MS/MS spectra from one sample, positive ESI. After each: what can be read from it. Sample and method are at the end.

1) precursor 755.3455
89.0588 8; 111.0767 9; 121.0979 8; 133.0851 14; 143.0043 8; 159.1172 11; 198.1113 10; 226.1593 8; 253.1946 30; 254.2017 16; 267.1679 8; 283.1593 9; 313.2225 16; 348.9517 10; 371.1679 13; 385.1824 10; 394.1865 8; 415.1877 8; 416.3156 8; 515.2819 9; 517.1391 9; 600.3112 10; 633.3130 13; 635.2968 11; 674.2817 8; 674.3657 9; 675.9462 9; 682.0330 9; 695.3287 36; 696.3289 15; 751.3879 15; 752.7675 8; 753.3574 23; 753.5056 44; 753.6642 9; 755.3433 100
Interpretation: Tentative composition C35H56NaO16+. The call may need more than this one scan. Observed at 354 s.

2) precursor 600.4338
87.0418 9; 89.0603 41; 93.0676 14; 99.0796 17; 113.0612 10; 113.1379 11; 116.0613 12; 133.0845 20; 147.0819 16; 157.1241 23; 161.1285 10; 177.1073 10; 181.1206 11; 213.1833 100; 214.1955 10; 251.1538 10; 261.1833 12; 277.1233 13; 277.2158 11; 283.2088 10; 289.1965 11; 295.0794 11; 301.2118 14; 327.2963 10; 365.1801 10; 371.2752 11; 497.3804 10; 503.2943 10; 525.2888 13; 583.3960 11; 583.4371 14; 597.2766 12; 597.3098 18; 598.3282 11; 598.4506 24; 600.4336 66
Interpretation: Ion formula C29H62NO11+; adduct and structure open. This scan alone may not settle the call. Observed at 356 s.

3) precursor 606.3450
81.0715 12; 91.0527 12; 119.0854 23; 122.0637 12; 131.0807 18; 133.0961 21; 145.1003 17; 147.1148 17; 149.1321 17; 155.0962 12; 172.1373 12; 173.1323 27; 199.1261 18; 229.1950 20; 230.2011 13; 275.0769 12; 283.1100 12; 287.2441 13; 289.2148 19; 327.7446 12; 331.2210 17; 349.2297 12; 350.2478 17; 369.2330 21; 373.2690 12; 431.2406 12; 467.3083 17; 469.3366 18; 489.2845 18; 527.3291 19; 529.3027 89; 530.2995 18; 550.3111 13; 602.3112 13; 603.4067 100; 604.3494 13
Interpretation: Tentative composition C29H52NO12+. This scan alone may not settle the call. Observed at 356 s.

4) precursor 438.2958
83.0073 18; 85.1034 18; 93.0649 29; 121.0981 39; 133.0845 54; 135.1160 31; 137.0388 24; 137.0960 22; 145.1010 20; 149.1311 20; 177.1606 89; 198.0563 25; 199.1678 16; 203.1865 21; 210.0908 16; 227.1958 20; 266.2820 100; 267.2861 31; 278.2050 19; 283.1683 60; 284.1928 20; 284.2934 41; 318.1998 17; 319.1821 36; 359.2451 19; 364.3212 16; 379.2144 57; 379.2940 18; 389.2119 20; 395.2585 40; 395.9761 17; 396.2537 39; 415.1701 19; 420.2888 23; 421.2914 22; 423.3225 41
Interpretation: Low-mass fragments fit 145.1010 C11H13+, 135.1160 C10H15+. Formula: undetermined. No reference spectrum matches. Observed at 357 s.

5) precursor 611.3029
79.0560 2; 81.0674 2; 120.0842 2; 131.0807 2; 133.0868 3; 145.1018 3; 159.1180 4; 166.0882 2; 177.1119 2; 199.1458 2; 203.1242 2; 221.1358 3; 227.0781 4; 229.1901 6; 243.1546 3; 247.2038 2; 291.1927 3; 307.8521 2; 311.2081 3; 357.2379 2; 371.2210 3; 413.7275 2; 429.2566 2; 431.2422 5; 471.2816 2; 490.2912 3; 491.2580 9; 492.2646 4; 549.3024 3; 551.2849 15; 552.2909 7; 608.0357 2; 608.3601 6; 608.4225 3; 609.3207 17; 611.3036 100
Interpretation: Tentative composition C29H48NaO12+. This scan alone may not settle the call. Observed at 358 s.

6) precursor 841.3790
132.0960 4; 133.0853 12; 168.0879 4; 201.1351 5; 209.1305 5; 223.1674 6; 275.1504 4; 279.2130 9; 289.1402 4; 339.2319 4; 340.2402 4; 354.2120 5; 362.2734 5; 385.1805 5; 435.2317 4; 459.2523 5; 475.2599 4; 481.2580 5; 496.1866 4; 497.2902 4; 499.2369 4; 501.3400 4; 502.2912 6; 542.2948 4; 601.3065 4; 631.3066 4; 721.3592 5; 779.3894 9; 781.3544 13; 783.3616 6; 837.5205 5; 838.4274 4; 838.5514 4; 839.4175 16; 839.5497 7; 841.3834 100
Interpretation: Tentative composition C39H62NaO18+. Another ion of the same compound would help confirm this. Observed at 361 s.

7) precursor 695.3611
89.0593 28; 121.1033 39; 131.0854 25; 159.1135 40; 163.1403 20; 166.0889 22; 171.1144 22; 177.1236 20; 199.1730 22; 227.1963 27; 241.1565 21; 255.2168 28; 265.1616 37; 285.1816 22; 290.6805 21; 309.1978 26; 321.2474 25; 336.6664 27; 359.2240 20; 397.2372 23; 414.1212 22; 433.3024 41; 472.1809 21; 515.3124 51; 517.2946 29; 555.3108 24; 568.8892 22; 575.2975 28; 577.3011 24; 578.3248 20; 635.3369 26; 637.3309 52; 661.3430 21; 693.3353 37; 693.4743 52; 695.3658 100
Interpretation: Ion formula C36H55O13+; adduct and structure open. This scan alone may not settle the call. Much of the strong signal is not assigned to this ion. Observed at 361 s.

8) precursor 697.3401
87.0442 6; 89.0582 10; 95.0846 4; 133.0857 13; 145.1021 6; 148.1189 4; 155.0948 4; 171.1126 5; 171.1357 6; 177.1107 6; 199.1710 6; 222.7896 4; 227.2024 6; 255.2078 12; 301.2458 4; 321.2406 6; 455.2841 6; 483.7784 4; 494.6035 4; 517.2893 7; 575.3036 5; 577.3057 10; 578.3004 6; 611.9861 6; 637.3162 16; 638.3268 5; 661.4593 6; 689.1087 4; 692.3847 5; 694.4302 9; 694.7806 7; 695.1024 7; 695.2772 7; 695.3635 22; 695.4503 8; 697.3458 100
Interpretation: Mass differences fit C2H4O2 to 637.3162. Low-mass fragments fit 95.0846 C7H11+, 87.0442 C4H7O2+. Formula: undetermined. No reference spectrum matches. Observed at 363 s.

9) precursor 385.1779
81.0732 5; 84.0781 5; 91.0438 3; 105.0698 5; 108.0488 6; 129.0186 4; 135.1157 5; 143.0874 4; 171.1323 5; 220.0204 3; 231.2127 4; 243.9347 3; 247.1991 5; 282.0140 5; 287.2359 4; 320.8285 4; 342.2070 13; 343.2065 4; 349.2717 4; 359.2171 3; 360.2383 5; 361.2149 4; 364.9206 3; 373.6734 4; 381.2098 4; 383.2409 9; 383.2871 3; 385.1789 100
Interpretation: Low-mass fragments fit 135.1157 C10H15+, 129.0186 C5H5O4+, 105.0698 C8H9+. Formula: undetermined. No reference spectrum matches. Observed at 363 s.

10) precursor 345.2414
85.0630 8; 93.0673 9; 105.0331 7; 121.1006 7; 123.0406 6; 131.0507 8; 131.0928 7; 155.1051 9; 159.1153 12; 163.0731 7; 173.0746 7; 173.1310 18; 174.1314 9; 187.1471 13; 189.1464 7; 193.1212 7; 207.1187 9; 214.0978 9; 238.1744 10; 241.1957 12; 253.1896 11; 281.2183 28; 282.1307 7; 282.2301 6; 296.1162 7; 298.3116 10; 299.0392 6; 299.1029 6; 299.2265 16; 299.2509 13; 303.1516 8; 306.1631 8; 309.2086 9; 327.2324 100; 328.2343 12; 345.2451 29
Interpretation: C22H33O3+; most likely C22H32O3 as [M+H]+. No structure assigned. Observed at 364 s.
Structure candidates for C22H32O3 [M+H]+, most likely first: Medrysone, CC(=O)C1CCC2C3CC(C)C4=CC(=O)CCC4(C)C3C(O)CC12C, p=0.34 | CC(=O)C1CCC2C3CCC4(C)CC(=O)CCC4(C)C3C3OC3C12C, p=0.03 | CCC1CC2C3CCC4=CC(=O)CCC4C3CCC2(C)C1C(=O)CO, p=0.03 | other, p=0.60
Peaks: 105.0331: C7H5O+ | 121.1006: C9H13+ | 173.1310: C13H17+ (C9H16O3 lost) | 187.1471: C14H19+ (C8H14O3 lost) | 193.1212: C12H17O2+ (C10H16O lost) | 241.1957: C18H25+ (C4H8O3 lost) | 327.2324: C22H31O2+ (H2O lost) | 345.2451: precursor

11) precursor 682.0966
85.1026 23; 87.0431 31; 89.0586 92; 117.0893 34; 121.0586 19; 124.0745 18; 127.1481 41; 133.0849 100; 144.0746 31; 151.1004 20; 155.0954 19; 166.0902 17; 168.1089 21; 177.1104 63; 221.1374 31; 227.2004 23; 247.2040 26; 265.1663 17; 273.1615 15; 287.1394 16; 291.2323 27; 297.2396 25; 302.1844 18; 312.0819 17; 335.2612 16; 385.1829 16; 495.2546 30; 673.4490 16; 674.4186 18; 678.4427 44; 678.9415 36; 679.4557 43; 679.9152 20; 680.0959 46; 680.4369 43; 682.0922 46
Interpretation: Low-mass fragments fit 127.1481 C9H19+, 89.0586 C4H9O2+, 87.0431 C4H7O2+. Formula: undetermined. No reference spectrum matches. Observed at 365 s.

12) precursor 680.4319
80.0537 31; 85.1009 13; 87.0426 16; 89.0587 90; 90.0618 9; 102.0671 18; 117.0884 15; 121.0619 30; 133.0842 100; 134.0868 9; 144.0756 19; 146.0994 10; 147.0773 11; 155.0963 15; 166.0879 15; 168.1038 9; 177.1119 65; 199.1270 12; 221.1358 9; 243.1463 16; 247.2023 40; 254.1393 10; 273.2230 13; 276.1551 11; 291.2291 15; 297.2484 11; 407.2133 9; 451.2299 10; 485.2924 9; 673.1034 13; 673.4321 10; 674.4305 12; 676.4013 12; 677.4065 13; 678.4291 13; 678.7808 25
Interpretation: Low-mass fragments fit 144.0756 C5H10N3O2+, 89.0587 C4H9O2+, 85.1009 C6H13+. Formula: undetermined. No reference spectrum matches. Observed at 366 s.

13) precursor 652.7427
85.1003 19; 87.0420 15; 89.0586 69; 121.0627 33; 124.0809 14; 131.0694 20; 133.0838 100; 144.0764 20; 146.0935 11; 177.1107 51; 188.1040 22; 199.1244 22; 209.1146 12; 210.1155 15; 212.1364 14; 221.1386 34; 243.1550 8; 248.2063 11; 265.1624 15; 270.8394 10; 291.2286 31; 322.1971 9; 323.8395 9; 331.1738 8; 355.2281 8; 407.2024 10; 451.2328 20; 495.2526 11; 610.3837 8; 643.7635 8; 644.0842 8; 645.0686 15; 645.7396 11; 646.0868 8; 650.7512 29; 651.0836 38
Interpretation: Low-mass fragments fit 89.0586 C4H9O2+, 85.1003 C6H13+. Formula: undetermined. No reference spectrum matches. Observed at 366 s.

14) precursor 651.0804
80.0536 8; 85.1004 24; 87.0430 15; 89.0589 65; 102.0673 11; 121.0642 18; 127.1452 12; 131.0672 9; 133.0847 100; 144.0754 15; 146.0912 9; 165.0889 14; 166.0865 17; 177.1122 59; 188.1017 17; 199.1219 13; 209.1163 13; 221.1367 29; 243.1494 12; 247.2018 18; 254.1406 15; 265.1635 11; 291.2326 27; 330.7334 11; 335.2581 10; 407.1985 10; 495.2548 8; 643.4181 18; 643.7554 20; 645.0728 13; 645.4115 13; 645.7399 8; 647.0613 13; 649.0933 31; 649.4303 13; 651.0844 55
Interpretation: Low-mass fragments fit 146.0912 C5H12N3O2+, 89.0589 C4H9O2+, 87.0430 C4H7O2+, 85.1004 C6H13+. Formula: undetermined. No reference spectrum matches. Observed at 367 s.

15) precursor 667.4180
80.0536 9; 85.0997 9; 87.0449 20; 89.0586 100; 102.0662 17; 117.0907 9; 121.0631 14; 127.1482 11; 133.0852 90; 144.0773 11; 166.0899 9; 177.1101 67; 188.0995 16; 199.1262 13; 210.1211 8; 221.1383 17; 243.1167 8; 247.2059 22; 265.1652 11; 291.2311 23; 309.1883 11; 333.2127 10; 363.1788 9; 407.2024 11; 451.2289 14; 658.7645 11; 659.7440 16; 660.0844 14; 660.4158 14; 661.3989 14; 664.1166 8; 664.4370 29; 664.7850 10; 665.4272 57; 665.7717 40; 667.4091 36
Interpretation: Low-mass fragments fit 127.1482 C9H19+, 89.0586 C4H9O2+, 87.0449 C4H7O2+. Formula: undetermined. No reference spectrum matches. Observed at 367 s.

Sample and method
Source: Homo sapiens
Acquired on: maXis impact HD
This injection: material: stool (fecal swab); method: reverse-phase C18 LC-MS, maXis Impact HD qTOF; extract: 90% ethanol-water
Dataset: American Gut Phase 1 - Metabolomics
